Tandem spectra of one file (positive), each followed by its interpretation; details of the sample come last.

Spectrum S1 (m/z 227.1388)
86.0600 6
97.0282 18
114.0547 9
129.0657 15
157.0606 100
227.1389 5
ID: [M+H]+ of C11H18N2O3; best candidate, uncertain: pentobarbital, CCCC(C)C1(CC)C(=O)NC(=O)NC1=O. Likely class: Azolidines. RT 4.0 min.
Ranked candidates for C11H18N2O3 [M+H]+: 57% pentobarbital, CCCC(C)C1(CC)C(=O)NC(=O)NC1=O; 6% 5-ethyl-5-pentan-3-yl-1,3-diazinane-2,4,6-trione, CCC(CC)C1(CC)C(=O)NC(=O)NC1=O; 6% Amobarbital, CCC1(CCC(C)C)C(=O)N=C(O)NC1=O; 5% 5-ethyl-1-pentan-2-yl-1,3-diazinane-2,4,6-trione, CCCC(C)N1C(=O)NC(=O)C(CC)C1=O; 26% something else
Annotated peaks: 86.0600 C4H8NO+ (C7H11NO2 lost); 97.0282 C5H5O2+ (C6H14N2O lost); 114.0547 C5H8NO2+ (C6H11NO lost); 129.0657 C5H9N2O2+ (C6H10O lost); 157.0606 C6H9N2O3+ (C5H10 lost); 227.1389 precursor

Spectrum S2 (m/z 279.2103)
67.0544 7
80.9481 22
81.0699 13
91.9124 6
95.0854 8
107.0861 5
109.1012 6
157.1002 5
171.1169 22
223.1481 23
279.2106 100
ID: Tentative composition C21H27+. RT 4.0 min.
Annotated peaks: 67.0544 C5H7+; 81.0699 C6H9+ (C15H18 lost); 95.0854 C7H11+ (C14H16 lost); 107.0861 C8H11+ (C13H16 lost); 109.1012 C8H13+ (C13H14 lost); 157.1002 C12H13+ (C9H14 lost); 171.1169 C13H15+ (C8H12 lost); 223.1481 C17H19+ (C4H8 lost); 279.2106 precursor

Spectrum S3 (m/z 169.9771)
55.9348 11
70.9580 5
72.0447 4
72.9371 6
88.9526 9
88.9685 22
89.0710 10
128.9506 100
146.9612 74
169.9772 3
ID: Reads as inorganic or metal-containing ion. RT 4.0 min.

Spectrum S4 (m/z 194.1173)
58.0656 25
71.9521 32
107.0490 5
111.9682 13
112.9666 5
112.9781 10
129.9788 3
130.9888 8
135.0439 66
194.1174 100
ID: C11H16NO2+; most likely C11H16NO2 as [M]+. No structure assigned. RT 4.1 min.
Ranked candidates for C11H16NO2 [M]+: 48% (4-carboxyphenyl)methyl-trimethylazanium, C[N+](C)(C)Cc1ccc(C(=O)O)cc1; 3% (3-carboxyphenyl)methyl-trimethylazanium, C[N+](C)(C)Cc1cccc(C(=O)O)c1; 49% something else
Annotated peaks: 58.0656 C3H8N+ (C8H8O2 lost); 107.0490 C7H7O+ (C4H9NO lost); 135.0439 C8H7O2+ (C3H9N lost); 194.1174 precursor

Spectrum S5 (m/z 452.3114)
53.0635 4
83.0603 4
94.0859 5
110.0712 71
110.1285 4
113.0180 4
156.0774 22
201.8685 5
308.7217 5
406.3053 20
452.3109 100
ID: C24H42N3O5+; most likely C24H41N3O5 as [M+H]+. No structure assigned. RT 4.0 min.
Ranked candidates for C24H41N3O5 [M+H]+: 12% O=C(O)CCCCCCCCCCCCCCCCC(=O)NC(Cc1cnc[nH]1)C(=O)O (in silico); 7% O=C(CCCCCCCC1OC1CCCCCCCCO)NC(Cc1cnc[nH]1)C(=O)O (in silico); 81% something else
Annotated peaks: 83.0603 C4H7N2+; 110.0712 C5H8N3+; 156.0774 C6H10N3O2+; 406.3053 C23H40N3O3+ (CH2O2 lost); 452.3109 precursor

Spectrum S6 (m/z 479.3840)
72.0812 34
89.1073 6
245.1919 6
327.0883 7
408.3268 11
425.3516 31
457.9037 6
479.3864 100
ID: Likely Putrescine-CA, CC(CCC(=O)NCCCCN)C1CCC2C3C(O)CC4CC(O)CCC4(C)C3CC(O)C12C or a close isomer (C28H50N2O4, [M+H]+). RT 4.1 min.
Ranked candidates for C28H50N2O4 [M+H]+: 14% Putrescine-CA, CC(CCC(=O)NCCCCN)C1CCC2C3C(O)CC4CC(O)CCC4(C)C3CC(O)C12C; 5% CC(CCC(=O)NCCCCN)C1CCC2C3C(O)C(O)C4CC(O)CCC4(C)C3CCC12C (in silico); 3% CC(CCC(=O)NCCCCN)C1C(O)CC2C3C(O)CC4CC(O)CCC4(C)C3CCC21C (in silico); 78% something else
Annotated peaks: 72.0812 C4H10N+; 89.1073 C4H13N2+; 408.3268 C28H42NO+ (H9NO3 lost); 425.3516 C28H45N2O+ (3 H2O lost); 479.3864 precursor

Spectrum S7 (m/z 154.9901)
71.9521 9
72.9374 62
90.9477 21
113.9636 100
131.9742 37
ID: Reads as inorganic or metal-containing ion. RT 4.3 min.

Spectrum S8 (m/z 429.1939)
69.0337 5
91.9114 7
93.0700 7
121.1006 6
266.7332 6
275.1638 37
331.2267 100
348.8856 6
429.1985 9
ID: Formula candidates: C21H33O7S+ (score 0.70, explains 76%). If right, neutral C21H32O7S, [M+H]+. Assuming C21H33O7S+: fragments: 331.2267 C21H31O3+, 275.1638 C17H23O3+, 121.1006 C9H13+, 93.0700 C7H9+, 69.0337 C4H5O+. RT 4.4 min.

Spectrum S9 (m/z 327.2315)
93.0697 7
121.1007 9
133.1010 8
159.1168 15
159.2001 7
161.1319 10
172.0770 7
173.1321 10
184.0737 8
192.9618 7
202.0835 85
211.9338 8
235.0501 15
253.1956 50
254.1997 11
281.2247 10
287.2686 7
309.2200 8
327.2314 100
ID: Ion formula C22H31O2+; adduct and structure open. RT 4.0 min.

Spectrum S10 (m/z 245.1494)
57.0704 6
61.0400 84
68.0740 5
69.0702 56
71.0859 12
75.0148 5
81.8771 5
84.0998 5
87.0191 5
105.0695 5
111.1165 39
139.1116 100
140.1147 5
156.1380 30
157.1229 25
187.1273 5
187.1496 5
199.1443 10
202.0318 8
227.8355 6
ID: [M+H]+ of C11H20N2O4; best candidate, uncertain: 2-(carbamoylcarbamoyl)-2-ethyl-3-methylhexanoic acid, CCCC(C)C(CC)(C(=O)O)C(=O)NC(N)=O. Likely class: Carboxylic acids and derivatives. RT 4.2 min.
Ranked candidates for C11H20N2O4 [M+H]+: 65% 2-(carbamoylcarbamoyl)-2-ethyl-3-methylhexanoic acid, CCCC(C)C(CC)(C(=O)O)C(=O)NC(N)=O; 35% something else
Annotated peaks: 57.0704 C4H9+ (C7H12N2O4 lost); 69.0702 C5H9+ (C6H12N2O4 lost); 71.0859 C5H11+ (C6H10N2O4 lost); 87.0191 C2H3N2O2+ (C9H18O2 lost); 105.0695 C8H9+ (C3H12N2O4 lost); 111.1165 C8H15+ (C3H6N2O4 lost); 139.1116 C9H15O+ (C2H6N2O3 lost); 156.1380 C9H18NO+ (C2H3NO3 lost); 157.1229 C9H17O2+ (C2H4N2O2 lost); 199.1443 C10H19N2O2+ (CH2O2 lost)

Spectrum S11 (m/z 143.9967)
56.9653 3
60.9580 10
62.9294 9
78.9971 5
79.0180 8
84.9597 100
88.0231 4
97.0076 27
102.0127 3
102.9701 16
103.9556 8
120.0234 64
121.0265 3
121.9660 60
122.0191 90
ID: Reads as inorganic or metal-containing ion. A better scan would help confirm this. RT 4.0 min.

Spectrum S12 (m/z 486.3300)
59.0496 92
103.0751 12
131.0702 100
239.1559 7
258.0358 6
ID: By mass alone: 131.0702 C6H11O3+, 103.0751 C5H11O2+, 59.0496 C3H7O+. RT 4.0 min.

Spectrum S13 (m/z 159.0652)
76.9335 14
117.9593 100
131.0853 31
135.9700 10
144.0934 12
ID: Tentative composition C7H11O4+. A better scan would help confirm this. RT 4.2 min.

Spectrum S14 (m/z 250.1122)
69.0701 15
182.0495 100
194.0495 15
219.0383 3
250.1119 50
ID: [M+H]+ of C11H15N5S; best candidate, uncertain: N-(3-methylbut-2-enyl)-2-methylsulfanyl-7H-purin-6-amine, CSc1nc(NCC=C(C)C)c2[nH]cnc2n1. RT 4.2 min.
Ranked candidates for C11H15N5S [M+H]+: 61% N-(3-methylbut-2-enyl)-2-methylsulfanyl-7H-purin-6-amine, CSc1nc(NCC=C(C)C)c2[nH]cnc2n1; 39% something else
Annotated peaks: 69.0701 C5H9+ (C6H7N5S lost); 182.0495 C6H8N5S+ (C5H8 lost); 194.0495 C7H8N5S+ (C4H8 lost); 250.1119 precursor

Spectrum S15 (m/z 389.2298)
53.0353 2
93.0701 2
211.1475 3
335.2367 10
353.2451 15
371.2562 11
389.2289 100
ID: Tentative composition C21H34NaO5+. A better scan would help confirm this. RT 4.3 min.

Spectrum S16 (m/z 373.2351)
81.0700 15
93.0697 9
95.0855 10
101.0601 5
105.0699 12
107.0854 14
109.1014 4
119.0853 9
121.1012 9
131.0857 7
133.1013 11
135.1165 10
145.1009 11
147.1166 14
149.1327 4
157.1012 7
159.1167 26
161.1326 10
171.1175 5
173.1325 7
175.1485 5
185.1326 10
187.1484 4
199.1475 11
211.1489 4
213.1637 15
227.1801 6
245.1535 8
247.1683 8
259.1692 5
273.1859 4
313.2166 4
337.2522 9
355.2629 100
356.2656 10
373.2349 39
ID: Tentative composition C21H34NaO4+. A better scan would help confirm this. RT 4.4 min.
Annotated peaks: 81.0700 C6H9+; 93.0697 C7H9+; 95.0855 C7H11+; 101.0601 C5H9O2+; 105.0699 C8H9+; 107.0854 C8H11+; 109.1014 C8H13+; 119.0853 C9H11+; 121.1012 C9H13+; 131.0857 C10H11+; 133.1013 C10H13+; 135.1165 C10H15+; 145.1009 C11H13+; 147.1166 C11H15+; 149.1327 C11H17+; 157.1012 C12H13+; 159.1167 C12H15+; 161.1326 C12H17+; 171.1175 C13H15+; 173.1325 C13H17+; 175.1485 C13H19+ (C8H15NaO4 lost); 185.1326 C14H17+ (C7H17NaO4 lost); 187.1484 C14H19+ (C7H15NaO4 lost); 199.1475 C15H19+ (C6H15NaO4 lost); 213.1637 C16H21+ (C5H13NaO4 lost); 227.1801 C17H23+ (C4H11NaO4 lost); 245.1535 C16H21O2+ (C5H13NaO2 lost); 247.1683 C16H23O2+ (C5H11NaO2 lost); 259.1692 C17H23O2+ (C4H11NaO2 lost); 273.1859 C18H25O2+ (C3H9NaO2 lost); 313.2166 C21H29O2+ (H5NaO2 lost); 373.2349 precursor

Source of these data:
Sample origin: Rattus norvegicus
Mass spectrometer: Q Exactive
Material: cecum
Setting: site NY
Method: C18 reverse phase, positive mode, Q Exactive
Extract: 50% MeOH
Title: CMI - SEED - Cecum Metabolomics
